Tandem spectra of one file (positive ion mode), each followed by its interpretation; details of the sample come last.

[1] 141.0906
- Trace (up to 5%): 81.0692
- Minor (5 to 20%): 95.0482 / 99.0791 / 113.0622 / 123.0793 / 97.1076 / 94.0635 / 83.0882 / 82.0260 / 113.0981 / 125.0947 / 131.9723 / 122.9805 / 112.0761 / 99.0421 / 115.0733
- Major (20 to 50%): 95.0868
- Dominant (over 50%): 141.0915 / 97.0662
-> Composition C8H13O2+; not identified further. Retention 56 s.

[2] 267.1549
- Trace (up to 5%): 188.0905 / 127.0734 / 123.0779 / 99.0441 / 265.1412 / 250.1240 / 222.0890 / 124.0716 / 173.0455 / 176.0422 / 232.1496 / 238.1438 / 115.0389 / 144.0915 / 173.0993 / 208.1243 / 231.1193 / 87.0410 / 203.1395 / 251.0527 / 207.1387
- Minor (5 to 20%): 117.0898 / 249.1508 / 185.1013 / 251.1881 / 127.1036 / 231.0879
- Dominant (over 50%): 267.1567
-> Best ion formula, uncertain: C13H24NaO4+. This scan alone may not settle the call. Retention 58 s.

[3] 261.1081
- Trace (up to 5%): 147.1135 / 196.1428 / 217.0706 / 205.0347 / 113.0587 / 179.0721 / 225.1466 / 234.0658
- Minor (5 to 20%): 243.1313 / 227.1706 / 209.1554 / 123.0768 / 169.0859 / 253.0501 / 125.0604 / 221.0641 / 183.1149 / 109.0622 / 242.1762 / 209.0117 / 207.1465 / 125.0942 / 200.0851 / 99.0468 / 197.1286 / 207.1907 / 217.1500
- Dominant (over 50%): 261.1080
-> Best ion formula, uncertain: C13H18NaO4+. Another ion of the same compound would help confirm this. Retention 59 s.

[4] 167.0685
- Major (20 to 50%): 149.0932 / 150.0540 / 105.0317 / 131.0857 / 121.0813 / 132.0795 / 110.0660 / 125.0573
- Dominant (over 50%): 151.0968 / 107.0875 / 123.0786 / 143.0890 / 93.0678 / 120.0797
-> Losses from the precursor: C2H2O to 125.0573, CO2 to 123.0786, C2H2O3 to 93.0678. Formula: undetermined. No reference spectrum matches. Retention 60 s.

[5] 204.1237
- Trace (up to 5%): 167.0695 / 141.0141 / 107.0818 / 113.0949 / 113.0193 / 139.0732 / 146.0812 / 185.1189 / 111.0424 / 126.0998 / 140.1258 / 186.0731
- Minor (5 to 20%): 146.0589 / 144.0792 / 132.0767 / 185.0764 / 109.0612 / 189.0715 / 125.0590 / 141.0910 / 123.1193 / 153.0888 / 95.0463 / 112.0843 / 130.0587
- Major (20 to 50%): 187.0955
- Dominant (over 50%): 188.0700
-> Best ion formula, uncertain: C9H18NO4+. This scan alone may not settle the call. Much of the strong signal is not assigned to this ion. Retention 65 s.

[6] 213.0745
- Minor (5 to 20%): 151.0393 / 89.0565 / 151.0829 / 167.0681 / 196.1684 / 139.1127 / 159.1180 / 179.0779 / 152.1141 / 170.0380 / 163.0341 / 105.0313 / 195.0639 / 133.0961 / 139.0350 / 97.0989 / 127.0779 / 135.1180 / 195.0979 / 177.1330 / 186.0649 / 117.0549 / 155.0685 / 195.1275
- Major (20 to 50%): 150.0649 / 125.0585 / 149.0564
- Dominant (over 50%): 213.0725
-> Losses from the precursor: H2O to 195.0639, CH2O2 to 167.0681. Fragments with one fitting formula: 133.0961 C5H13N2O2+, 117.0549 C5H9O3+. Tentative formulas, best first: C9H10N4NaO+, score 0.26. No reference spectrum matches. Retention 67 s.

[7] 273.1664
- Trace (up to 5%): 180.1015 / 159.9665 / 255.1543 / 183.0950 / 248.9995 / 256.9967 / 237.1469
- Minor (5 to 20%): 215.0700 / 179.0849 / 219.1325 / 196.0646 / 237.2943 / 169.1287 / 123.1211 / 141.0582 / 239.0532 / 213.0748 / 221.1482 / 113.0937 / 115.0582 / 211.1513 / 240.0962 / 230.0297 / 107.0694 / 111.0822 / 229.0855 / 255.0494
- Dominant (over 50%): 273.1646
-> Losses from the precursor: H2O to 255.1543, 3 H2O to 219.1325. Fragments with one fitting formula: 107.0694 C4H11O3+. Formula: undetermined. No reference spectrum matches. Retention 69 s.

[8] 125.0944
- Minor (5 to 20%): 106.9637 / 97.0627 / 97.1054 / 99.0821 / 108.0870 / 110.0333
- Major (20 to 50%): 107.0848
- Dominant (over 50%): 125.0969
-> Losses from the precursor: C2H4 to 97.0627. Fragments with one fitting formula: 107.0848 C8H11+. Formula: undetermined. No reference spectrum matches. Retention 70 s.

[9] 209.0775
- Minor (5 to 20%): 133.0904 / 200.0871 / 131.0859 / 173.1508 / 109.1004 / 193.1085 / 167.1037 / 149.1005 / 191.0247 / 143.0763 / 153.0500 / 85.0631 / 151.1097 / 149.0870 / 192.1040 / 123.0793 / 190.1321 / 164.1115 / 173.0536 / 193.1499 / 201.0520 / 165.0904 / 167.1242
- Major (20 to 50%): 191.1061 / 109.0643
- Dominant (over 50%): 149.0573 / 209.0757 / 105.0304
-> Best ion formula, uncertain: C9H14NaO4+. Retention 97 s.
Peak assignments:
  105.0304 = C5H6NaO+
  109.0643 = C7H9O+
  123.0793 = C8H11O+ (CH3NaO3 lost)
  149.0573 = C7H10NaO2+ (C2H4O2 lost)
  209.0757 = C9H14NaO4+ precursor

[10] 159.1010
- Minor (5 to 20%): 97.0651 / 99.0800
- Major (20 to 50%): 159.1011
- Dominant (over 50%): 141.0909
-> C8H15O3+; most likely C8H14O3 as [M+H]+. No structure assigned. This scan alone may not settle the call. Retention 103 s.
Peak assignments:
  97.0651 = C6H9O+ (C2H6O2 lost)
  99.0800 = C6H11O+ (C2H4O2 lost)
  141.0909 = C8H13O2+ (H2O lost)
  159.1011 = C8H15O3+ precursor

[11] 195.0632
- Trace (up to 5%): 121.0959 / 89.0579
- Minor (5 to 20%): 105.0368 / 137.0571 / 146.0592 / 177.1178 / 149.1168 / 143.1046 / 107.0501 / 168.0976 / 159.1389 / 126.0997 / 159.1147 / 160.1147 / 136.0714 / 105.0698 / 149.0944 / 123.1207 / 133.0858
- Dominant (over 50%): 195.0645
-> Fragments with one fitting formula: 105.0698 C8H9+. Formula: undetermined. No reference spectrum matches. Retention 103 s.

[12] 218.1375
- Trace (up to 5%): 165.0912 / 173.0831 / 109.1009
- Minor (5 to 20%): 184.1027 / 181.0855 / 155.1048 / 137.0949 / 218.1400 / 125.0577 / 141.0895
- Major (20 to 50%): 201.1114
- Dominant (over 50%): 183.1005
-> C10H20NO4+; most likely C10H16O4 as [M+NH4]+. No structure assigned. This scan alone may not settle the call. Retention 111 s.
Possible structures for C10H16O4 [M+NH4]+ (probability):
  6,9-dioxo-decanoic acid, CC(=O)CCC(=O)CCCCC(=O)O (6%)
  2-[1-(carboxymethyl)cyclohexyl]acetic acid, O=C(O)CC1(CC(=O)O)CCCCC1 (4%)
  CC12CCC3(C)C(C)(OOC3(C)O1)O2 (3%)
  other (87%)
Peak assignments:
  109.1009 = C8H13+
  137.0949 = C9H13O+ (CH7NO3 lost)
  141.0895 = C8H13O2+ (C2H7NO2 lost)
  155.1048 = C9H15O2+ (CH5NO2 lost)
  165.0912 = C10H13O2+ (2 H2O + NH3 lost)
  183.1005 = C10H15O3+ (H2O + NH3 lost)
  201.1114 = C10H17O4+ (NH3 lost)
  218.1400 = C10H20NO4+ precursor

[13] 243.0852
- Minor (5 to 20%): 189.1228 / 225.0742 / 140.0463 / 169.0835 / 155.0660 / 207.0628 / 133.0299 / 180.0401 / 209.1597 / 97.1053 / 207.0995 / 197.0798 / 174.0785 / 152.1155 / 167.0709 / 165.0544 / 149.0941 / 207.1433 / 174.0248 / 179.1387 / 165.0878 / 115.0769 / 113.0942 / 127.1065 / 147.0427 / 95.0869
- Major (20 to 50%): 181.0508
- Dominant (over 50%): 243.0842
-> Best ion formula, uncertain: C11H15O6+. Retention 111 s.

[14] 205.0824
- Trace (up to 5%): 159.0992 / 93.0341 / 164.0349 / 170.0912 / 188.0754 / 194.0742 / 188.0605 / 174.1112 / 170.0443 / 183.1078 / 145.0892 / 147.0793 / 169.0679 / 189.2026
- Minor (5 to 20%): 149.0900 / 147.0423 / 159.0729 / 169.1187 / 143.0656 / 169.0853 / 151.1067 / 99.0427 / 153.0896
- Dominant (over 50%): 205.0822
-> Best ion formula, uncertain: C10H14NaO3+. This scan alone may not settle the call. Retention 113 s.

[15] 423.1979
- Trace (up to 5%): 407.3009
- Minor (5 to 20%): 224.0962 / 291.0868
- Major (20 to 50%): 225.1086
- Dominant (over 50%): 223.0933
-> Best ion formula, uncertain: C20H32NaO8+. Retention 115 s.
Peak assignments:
  223.0933 = C10H16NaO4+
  225.1086 = C10H18NaO4+

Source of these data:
Species named by the depositors: Homo sapiens
Instrument: maXis
Preparation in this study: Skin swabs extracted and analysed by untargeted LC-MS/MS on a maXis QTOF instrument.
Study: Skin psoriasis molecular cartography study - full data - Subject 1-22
